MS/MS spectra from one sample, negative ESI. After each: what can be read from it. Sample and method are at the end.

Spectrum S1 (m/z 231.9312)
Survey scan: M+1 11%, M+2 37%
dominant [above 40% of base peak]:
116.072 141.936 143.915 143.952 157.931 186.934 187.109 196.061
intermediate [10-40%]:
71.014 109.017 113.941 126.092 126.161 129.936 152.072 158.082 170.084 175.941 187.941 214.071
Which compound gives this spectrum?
Likely inorganic or metal-containing ion. A better scan would help confirm this. Retention 158 s. CE 30.

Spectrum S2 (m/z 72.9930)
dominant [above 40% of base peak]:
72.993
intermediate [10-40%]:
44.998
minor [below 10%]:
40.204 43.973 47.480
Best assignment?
Tentatively glyoxylate, O=CC(=O)O (C2H2O3, [M-H]-). A better scan would help confirm this. Retention 159 s. CE 30.
Structure candidates for C2H2O3 [M-H]-, most likely first: 51% glyoxylate, O=CC(=O)O | 9% 2,4-dioxabicyclo[1.1.0]butan-1-ol, OC12OC1O2 | 4% 3-hydroxyoxiran-2-one, O=C1OC1O | 4% dioxet-3-ol, Oc1coo1 | 32% not listed

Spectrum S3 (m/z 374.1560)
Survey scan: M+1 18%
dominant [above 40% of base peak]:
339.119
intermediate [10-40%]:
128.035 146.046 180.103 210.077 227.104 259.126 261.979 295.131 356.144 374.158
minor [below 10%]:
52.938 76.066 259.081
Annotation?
Fragments: 339.119 C15H19N2O7-, 227.104 C10H15N2O4-, 146.046 C5H8NO4-, 128.035 C5H6NO3-. [M-H]- of C15H25N3O8; a weak lead is Asp-Ile-Glu, CCC(C)C(NC(=O)C(N)CC(=O)O)C(=O)NC(CCC(=O)O)C(=O)O or something close to it. Class: Polypeptides. Retention 159 s. CE 30.
Structure candidates for C15H25N3O8 [M-H]-, most likely first: 30% Asp-Leu-Glu, CC(C)CC(NC(=O)C(N)CC(=O)O)C(=O)NC(CCC(=O)O)C(=O)O | 27% Asp-Ile-Glu, CCC(C)C(NC(=O)C(N)CC(=O)O)C(=O)NC(CCC(=O)O)C(=O)O | 43% not listed

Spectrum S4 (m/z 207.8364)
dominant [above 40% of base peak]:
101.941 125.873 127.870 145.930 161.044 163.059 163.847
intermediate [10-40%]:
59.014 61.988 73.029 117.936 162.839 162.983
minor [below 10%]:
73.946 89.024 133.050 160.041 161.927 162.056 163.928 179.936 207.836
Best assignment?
Likely inorganic or metal-containing ion. The spectrum may be mixed. Retention 160 s. CE 30.

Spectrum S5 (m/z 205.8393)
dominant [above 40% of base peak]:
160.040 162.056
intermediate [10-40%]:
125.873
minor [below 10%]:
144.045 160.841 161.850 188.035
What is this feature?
Likely inorganic or metal-containing ion. A better scan would help confirm this. The spectrum may be mixed. Retention 160 s. CE 30.

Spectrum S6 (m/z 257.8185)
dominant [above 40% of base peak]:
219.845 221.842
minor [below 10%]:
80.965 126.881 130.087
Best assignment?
Likely inorganic or metal-containing ion. A better scan would help confirm this. Retention 162 s. CE 30.

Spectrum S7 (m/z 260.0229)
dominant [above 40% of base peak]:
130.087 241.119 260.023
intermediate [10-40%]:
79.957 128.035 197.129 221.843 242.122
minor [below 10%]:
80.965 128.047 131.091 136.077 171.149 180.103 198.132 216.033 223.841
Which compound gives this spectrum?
Ion formula C9H10NO6S-; adduct and structure open. A better scan would help confirm this. Some main peaks are unassigned, so the spectrum may be mixed. Retention 163 s. CE 30.

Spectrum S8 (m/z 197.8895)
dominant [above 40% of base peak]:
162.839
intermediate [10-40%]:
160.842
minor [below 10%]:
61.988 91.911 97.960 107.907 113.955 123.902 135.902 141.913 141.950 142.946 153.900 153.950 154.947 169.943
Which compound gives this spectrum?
Likely inorganic or metal-containing ion. The spectrum may be mixed. Retention 163 s. CE 30.

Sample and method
Source: Mus musculus
MS platform: Thermo Orbitrap Exploris 120
Study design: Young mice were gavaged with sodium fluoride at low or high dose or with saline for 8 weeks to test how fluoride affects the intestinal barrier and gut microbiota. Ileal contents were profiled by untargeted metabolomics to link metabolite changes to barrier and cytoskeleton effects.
Sample: extract: 80% methanol-water; strain: C57BL/6J; time: 8 weeks; treatment: sodium fluoride (gavage); dose: 24 mg/kg; material: ileal contents
Project: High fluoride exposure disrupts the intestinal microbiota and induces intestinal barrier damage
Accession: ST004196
